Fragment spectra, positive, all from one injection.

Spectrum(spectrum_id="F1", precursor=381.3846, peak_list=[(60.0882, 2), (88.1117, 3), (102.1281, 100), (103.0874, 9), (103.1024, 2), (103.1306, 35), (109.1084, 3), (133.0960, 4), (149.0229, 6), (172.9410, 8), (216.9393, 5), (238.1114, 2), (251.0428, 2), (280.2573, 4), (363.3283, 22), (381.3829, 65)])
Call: Small ions: 103.0874 C4H11N2O+, 102.1281 C6H16N+. No confident formula. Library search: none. It comes off at 236 s.

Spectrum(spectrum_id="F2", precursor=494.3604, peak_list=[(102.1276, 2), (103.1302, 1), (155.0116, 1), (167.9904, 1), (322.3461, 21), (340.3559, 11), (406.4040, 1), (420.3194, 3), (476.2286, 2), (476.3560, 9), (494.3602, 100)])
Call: Likely the lipid LPE O-20:1 (C25H52NO6P, [M+H]+). This scan alone may not settle the call. (p = 0.81). It comes off at 237 s.

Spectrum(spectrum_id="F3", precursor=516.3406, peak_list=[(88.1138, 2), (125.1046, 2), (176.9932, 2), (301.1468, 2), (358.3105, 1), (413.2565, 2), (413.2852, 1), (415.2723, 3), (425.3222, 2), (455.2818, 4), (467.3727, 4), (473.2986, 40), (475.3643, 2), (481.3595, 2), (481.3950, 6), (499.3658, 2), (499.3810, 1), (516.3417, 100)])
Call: Fragments: 473.2986 C23H47NaO6P+, 176.9932 C3H7NaO5P+. Tentatively the lipid LPE O-20:1 (C25H52NO6P, [M+Na]+). (p = 0.59). It comes off at 237 s.

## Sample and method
Source: Mus musculus
Study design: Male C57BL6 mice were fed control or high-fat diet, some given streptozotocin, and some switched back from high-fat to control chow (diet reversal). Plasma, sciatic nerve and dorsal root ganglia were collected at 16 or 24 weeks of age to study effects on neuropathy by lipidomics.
Time: 24 weeks of age
Treatment: high-fat diet
Strain: C57BL/6
Material: sciatic nerve
Title: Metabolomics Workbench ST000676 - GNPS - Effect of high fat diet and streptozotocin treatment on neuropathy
